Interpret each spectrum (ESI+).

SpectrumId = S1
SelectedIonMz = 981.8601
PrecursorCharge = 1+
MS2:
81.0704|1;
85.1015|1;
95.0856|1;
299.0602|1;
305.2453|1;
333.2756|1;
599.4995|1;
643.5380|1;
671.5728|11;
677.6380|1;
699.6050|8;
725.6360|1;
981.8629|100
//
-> Ion formula probably C62H118KO5+. Elutes at 18.7 min. Energy setting: 25.
Peak assignments: 981.8629 precursor; 699.6050 C44H84KO3+; 677.6380 C46H86K+; 671.5728 C42H80KO3+; 95.0856 C7H11+; 85.1015 C6H13+; 81.0704 C6H9+

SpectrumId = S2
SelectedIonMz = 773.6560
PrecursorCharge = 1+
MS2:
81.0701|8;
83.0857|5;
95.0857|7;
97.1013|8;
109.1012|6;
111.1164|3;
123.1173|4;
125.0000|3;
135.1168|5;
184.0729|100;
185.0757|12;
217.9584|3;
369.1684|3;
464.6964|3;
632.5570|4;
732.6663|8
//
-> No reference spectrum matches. Formula: undetermined. Low-mass fragments fit 109.1012 C8H13+, 97.1013 C7H13+, 95.0857 C7H11+, 81.0701 C6H9+. Elutes at 18.7 min. Energy setting: 25.

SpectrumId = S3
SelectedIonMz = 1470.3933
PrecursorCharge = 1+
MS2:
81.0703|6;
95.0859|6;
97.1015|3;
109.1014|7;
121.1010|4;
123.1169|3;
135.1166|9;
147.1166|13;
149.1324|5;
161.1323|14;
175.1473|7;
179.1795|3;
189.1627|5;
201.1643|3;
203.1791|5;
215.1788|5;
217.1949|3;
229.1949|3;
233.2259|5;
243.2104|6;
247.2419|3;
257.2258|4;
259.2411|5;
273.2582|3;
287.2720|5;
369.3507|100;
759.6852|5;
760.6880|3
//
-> Probably CE 24:1, C51H90O2, as [2M+H]+. This ion alone may not settle the call. Elutes at 18.7 min. Energy setting: 25.
Peak assignments: 369.3507 C27H45+; 257.2258 C19H29+; 243.2104 C18H27+; 233.2259 C17H29+; 215.1788 C16H23+; 203.1791 C15H23+; 161.1323 C12H17+; 149.1324 C11H17+; 147.1166 C11H15+; 135.1166 C10H15+; 109.1014 C8H13+; 95.0859 C7H11+; 81.0703 C6H9+

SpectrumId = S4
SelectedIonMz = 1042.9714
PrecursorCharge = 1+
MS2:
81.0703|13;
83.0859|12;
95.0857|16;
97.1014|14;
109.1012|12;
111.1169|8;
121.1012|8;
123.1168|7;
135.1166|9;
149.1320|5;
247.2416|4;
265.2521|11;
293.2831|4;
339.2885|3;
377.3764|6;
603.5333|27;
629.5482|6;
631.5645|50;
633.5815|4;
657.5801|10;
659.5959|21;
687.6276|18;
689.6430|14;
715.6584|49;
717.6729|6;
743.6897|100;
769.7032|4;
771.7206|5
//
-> Ion formula probably C67H128NO6+. Elutes at 18.7 min. Energy setting: 25.
Peak assignments: 743.6897 C49H91O4+; 715.6584 C47H87O4+; 689.6430 C45H85O4+; 687.6276 C45H83O4+; 659.5959 C43H79O4+; 657.5801 C43H77O4+; 631.5645 C41H75O4+; 603.5333 C39H71O4+; 265.2521 C18H33O+; 149.1320 C11H17+; 135.1166 C10H15+; 123.1168 C9H15+; 121.1012 C9H13+; 111.1169 C8H15+; 109.1012 C8H13+; 97.1014 C7H13+; 95.0857 C7H11+; 83.0859 C6H11+; 81.0703 C6H9+

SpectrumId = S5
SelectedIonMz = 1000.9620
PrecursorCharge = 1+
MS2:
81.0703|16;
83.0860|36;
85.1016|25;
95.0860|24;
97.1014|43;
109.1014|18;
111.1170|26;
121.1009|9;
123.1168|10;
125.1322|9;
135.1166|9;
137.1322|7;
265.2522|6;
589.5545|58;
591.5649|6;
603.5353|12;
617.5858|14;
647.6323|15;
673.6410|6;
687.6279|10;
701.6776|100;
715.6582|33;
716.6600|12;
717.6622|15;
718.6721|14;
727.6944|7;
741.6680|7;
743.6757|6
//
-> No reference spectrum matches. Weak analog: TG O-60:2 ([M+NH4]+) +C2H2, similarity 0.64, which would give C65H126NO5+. Formula: undetermined. Low-mass fragments fit 137.1322 C10H17+, 135.1166 C10H15+, 125.1322 C9H17+, 123.1168 C9H15+, 121.1009 C9H13+, 111.1170 C8H15+, 109.1014 C8H13+, 97.1014 C7H13+, 95.0860 C7H11+, 85.1016 C6H13+, 83.0860 C6H11+, 81.0703 C6H9+. Elutes at 18.8 min. Energy setting: 25.

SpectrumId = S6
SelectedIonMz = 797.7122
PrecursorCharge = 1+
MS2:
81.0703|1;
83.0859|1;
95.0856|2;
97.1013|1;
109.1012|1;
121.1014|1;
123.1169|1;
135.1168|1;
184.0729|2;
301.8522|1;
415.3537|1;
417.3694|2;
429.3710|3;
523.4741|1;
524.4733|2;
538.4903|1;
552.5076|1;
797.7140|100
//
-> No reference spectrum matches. Formula: undetermined. Low-mass fragments fit 135.1168 C10H15+, 123.1169 C9H15+, 121.1014 C9H13+, 109.1012 C8H13+, 97.1013 C7H13+, 95.0856 C7H11+, 83.0859 C6H11+, 81.0703 C6H9+. Elutes at 18.8 min. Energy setting: 25.

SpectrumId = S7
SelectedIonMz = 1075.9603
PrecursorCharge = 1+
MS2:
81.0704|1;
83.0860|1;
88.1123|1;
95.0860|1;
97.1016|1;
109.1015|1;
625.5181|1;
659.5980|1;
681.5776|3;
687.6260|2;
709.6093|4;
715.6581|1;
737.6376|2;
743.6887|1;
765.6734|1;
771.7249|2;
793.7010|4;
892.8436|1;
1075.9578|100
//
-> Ion formula probably C69H128NaO6+. Elutes at 18.8 min. Energy setting: 25.
Peak assignments: 1075.9578 precursor; 771.7249 C51H95O4+; 765.6734 C49H90NaO4+; 743.6887 C47H92NaO4+; 709.6093 C45H82NaO4+; 687.6260 C43H84NaO4+; 681.5776 C43H78NaO4+; 659.5980 C43H79O4+; 109.1015 C8H13+; 97.1016 C7H13+; 95.0860 C7H11+; 83.0860 C6H11+; 81.0704 C6H9+

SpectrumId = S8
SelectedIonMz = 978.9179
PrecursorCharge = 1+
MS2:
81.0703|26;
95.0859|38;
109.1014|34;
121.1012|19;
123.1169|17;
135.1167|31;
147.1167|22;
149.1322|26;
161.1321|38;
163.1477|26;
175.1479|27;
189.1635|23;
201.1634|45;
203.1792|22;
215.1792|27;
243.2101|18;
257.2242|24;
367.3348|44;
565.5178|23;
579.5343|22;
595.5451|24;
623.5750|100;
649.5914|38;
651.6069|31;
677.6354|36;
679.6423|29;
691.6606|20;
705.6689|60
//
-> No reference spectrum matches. Formula: undetermined. Low-mass fragments fit 161.1321 C12H17+, 149.1322 C11H17+, 147.1167 C11H15+, 135.1167 C10H15+, 123.1169 C9H15+, 121.1012 C9H13+, 109.1014 C8H13+, 95.0859 C7H11+, 81.0703 C6H9+. Elutes at 18.9 min. Energy setting: 25.

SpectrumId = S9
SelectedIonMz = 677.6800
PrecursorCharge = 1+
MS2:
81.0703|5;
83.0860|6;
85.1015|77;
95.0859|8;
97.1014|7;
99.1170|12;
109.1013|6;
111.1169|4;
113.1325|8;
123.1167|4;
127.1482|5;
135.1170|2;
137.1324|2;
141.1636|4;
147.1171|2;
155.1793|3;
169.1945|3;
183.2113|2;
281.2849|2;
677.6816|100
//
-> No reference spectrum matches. Tentative formulas, best first: C45H89O3+ 0.87. The first would be C45H88O3 as [M+H]+. If C45H89O3+: fragments: 169.1945 C12H25+, 141.1636 C10H21+, 127.1482 C9H19+, 123.1167 C9H15+, 113.1325 C8H17+, 111.1169 C8H15+, 109.1013 C8H13+, 99.1170 C7H15+, 97.1014 C7H13+, 95.0859 C7H11+, 85.1015 C6H13+, 83.0860 C6H11+, 81.0703 C6H9+. Elutes at 19.0 min. Energy setting: 25.

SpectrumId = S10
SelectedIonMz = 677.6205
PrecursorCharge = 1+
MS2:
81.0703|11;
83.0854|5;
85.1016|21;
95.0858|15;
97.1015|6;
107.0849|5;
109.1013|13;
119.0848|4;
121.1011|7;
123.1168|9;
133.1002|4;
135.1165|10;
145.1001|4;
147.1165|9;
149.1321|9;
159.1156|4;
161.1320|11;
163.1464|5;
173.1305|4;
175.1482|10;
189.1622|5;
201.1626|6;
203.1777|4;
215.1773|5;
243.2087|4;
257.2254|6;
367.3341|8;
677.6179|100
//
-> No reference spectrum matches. Tentative formulas, best first: C47H81O2+ 0.70. The first would be C47H80O2 as [M+H]+. If C47H81O2+: peaks explained: 175.1482 C13H19+, 161.1320 C12H17+, 149.1321 C11H17+, 147.1165 C11H15+, 135.1165 C10H15+, 123.1168 C9H15+, 121.1011 C9H13+, 119.0848 C9H11+, 109.1013 C8H13+, 107.0849 C8H11+, 97.1015 C7H13+, 95.0858 C7H11+, 85.1016 C6H13+, 83.0854 C6H11+, 81.0703 C6H9+. Elutes at 19.2 min. Energy setting: 25.

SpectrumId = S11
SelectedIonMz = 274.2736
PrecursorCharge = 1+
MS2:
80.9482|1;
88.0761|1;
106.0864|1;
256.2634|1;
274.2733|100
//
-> Composition C16H36NO2+; not identified further. Elutes at 19.4 min. Energy setting: 25.
Peak assignments: 274.2733 precursor; 256.2634 C16H34NO+; 106.0864 C4H12NO2+; 88.0761 C4H10NO+

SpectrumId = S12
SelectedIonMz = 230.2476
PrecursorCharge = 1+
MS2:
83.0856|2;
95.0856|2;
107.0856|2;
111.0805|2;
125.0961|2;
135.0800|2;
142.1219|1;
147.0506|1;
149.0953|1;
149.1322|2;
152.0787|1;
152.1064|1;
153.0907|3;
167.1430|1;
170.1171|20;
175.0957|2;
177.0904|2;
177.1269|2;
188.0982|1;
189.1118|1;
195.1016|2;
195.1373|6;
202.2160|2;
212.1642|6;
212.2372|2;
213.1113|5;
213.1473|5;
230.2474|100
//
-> Ion formula probably C14H32NO+. This spectrum alone may not be enough to confirm it. The spectrum may be mixed. Elutes at 19.5 min. Energy setting: 25.

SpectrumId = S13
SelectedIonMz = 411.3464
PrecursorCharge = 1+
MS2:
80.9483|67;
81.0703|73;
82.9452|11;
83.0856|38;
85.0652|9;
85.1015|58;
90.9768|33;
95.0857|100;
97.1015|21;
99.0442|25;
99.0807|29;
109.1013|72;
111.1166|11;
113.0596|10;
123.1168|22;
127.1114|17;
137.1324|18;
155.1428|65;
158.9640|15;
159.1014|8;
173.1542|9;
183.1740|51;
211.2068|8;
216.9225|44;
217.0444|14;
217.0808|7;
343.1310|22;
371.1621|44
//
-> Ion formula probably C25H47O4+. This spectrum alone may not be enough to confirm it. The spectrum may be mixed. Elutes at 19.5 min. Energy setting: 25.
Peak assignments: 183.1740 C12H23O+; 173.1542 C10H21O2+; 159.1014 C8H15O3+; 155.1428 C10H19O+; 137.1324 C10H17+; 127.1114 C8H15O+; 123.1168 C9H15+; 113.0596 C6H9O2+; 111.1166 C8H15+; 109.1013 C8H13+; 99.0807 C6H11O+; 99.0442 C5H7O2+; 97.1015 C7H13+; 95.0857 C7H11+; 85.1015 C6H13+; 85.0652 C5H9O+; 83.0856 C6H11+; 81.0703 C6H9+

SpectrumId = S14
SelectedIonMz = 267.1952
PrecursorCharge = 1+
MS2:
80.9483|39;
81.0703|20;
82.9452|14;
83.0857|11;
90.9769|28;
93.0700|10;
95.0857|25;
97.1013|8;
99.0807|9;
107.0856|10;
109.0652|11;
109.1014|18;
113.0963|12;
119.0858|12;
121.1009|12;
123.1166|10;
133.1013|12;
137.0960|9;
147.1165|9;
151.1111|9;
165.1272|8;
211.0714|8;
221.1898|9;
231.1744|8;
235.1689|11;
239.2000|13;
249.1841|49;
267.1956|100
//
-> Composition C16H27O3+; not identified further. Elutes at 19.6 min. Energy setting: 25.
Peak assignments: 267.1956 precursor; 239.2000 C15H27O2+; 235.1689 C15H23O2+; 231.1744 C16H23O+; 221.1898 C15H25O+; 165.1272 C11H17O+; 151.1111 C10H15O+; 147.1165 C11H15+; 137.0960 C9H13O+; 133.1013 C10H13+; 123.1166 C9H15+; 121.1009 C9H13+; 119.0858 C9H11+; 113.0963 C7H13O+; 109.1014 C8H13+; 109.0652 C7H9O+; 107.0856 C8H11+; 99.0807 C6H11O+; 97.1013 C7H13+; 95.0857 C7H11+; 93.0700 C7H9+; 83.0857 C6H11+; 81.0703 C6H9+

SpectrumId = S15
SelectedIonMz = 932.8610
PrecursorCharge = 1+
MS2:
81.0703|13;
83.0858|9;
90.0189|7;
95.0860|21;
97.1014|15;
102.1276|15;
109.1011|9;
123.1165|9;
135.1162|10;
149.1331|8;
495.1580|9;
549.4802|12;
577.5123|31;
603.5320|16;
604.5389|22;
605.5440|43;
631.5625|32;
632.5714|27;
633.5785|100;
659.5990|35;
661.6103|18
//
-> Composition C59H114NO6+; not identified further. Elutes at 19.9 min. Energy setting: 25.

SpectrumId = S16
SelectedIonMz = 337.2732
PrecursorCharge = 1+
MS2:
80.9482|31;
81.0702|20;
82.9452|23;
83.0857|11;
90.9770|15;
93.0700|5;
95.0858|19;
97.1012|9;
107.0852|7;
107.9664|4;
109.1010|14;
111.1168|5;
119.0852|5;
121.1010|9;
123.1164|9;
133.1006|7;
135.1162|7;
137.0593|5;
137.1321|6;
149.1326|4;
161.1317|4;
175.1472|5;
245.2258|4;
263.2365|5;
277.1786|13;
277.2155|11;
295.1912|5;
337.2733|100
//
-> Composition C21H37O3+; not identified further. Possibly formed in the source. Elutes at 20.1 min. Energy setting: 25.
Peak assignments: 337.2733 precursor; 277.2155 C18H29O2+; 263.2365 C18H31O+; 245.2258 C18H29+; 161.1317 C12H17+; 149.1326 C11H17+; 137.1321 C10H17+; 137.0593 C8H9O2+; 135.1162 C10H15+; 133.1006 C10H13+; 123.1164 C9H15+; 121.1010 C9H13+; 119.0852 C9H11+; 111.1168 C8H15+; 109.1010 C8H13+; 107.0852 C8H11+; 97.1012 C7H13+; 95.0858 C7H11+; 93.0700 C7H9+; 83.0857 C6H11+; 81.0702 C6H9+

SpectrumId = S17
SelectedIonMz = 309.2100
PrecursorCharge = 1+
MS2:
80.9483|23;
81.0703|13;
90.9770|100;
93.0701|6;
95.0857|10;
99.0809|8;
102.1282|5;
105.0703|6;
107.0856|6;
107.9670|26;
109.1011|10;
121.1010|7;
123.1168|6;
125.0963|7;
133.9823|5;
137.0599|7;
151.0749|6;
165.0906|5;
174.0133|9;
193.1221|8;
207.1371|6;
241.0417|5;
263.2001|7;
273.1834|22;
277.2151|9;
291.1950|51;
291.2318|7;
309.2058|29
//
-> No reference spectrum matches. Formula: undetermined. Low-mass fragments fit 123.1168 C9H15+, 121.1010 C9H13+, 109.1011 C8H13+, 107.0856 C8H11+, 105.0703 C8H9+, 102.1282 C6H16N+, 99.0809 C6H11O+, 95.0857 C7H11+, 93.0701 C7H9+, 81.0703 C6H9+. Elutes at 20.3 min. Energy setting: 25.

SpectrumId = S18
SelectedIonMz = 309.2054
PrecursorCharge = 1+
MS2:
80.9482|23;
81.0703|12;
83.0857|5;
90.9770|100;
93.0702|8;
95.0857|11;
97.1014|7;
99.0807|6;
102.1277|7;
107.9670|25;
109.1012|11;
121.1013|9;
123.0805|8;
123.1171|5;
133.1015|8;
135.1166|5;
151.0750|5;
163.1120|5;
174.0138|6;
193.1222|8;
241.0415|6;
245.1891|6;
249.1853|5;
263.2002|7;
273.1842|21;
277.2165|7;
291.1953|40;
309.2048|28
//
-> Composition C18H29O4+; not identified further. This ion alone may not settle the call. Elutes at 20.5 min. Energy setting: 25.

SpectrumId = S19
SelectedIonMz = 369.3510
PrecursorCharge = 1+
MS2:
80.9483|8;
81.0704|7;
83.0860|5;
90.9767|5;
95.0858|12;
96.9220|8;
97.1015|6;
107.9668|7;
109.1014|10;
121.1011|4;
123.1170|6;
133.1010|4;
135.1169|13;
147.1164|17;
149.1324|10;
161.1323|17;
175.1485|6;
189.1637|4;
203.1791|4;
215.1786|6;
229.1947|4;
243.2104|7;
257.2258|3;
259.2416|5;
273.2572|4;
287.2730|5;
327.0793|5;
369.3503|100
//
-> [M+H-H2O]+ of C27H46O; a weak lead is Cholesterol, CC(C)CCCC(C)C1CCC2C3CC=C4CC(O)CCC4(C)C3CCC12C or something close to it. Likely class: Steroids and steroid derivatives. Elutes at 20.7 min. Energy setting: 25.
Peak assignments: 369.3503 precursor; 287.2730 C21H35+; 273.2572 C20H33+; 259.2416 C19H31+; 257.2258 C19H29+; 243.2104 C18H27+; 229.1947 C17H25+; 215.1786 C16H23+; 203.1791 C15H23+; 189.1637 C14H21+; 175.1485 C13H19+; 161.1323 C12H17+; 149.1324 C11H17+; 147.1164 C11H15+; 135.1169 C10H15+; 133.1010 C10H13+; 123.1170 C9H15+; 121.1011 C9H13+; 109.1014 C8H13+; 97.1015 C7H13+; 95.0858 C7H11+; 83.0860 C6H11+; 81.0704 C6H9+
Possible structures (probability): Cholesterol, CC(C)CCCC(C)C1CCC2C3CC=C4CC(O)CCC4(C)C3CCC12C as [M+H-H2O]+ (0.26); 5-beta-cholestan-3-beta,6-beta-diol, CC(C)CCCC(C)C1CCC2C3CC(O)C4CC(O)CCC4(C)C3CCC12C as [M+H-2H2O]+ (0.15); CCCCCCC(C)C1CCC2C3CC=C4CC(O)CCC4(C)C3CCC12C as [M+H-H2O]+ (0.13); CC(CCC(C)(C)C)C1CCC2C3CC=C4CC(O)CCC4(C)C3CCC12C as [M+H-H2O]+ (0.06); 5beta-cholestane-3alpha,7alpha-diol, CC(C)CCCC(C)C1CCC2C3C(O)CC4CC(O)CCC4(C)C3CCC12C as [M+H-2H2O]+ (0.06); none of these (0.34)

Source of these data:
Sample origin: Homo sapiens
MS platform: ABI Sciex 6600 TripleTOF
Study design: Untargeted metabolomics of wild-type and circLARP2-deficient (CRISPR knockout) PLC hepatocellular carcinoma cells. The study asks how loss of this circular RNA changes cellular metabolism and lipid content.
Material: Cultured cells
Genotype: wild type
Strain: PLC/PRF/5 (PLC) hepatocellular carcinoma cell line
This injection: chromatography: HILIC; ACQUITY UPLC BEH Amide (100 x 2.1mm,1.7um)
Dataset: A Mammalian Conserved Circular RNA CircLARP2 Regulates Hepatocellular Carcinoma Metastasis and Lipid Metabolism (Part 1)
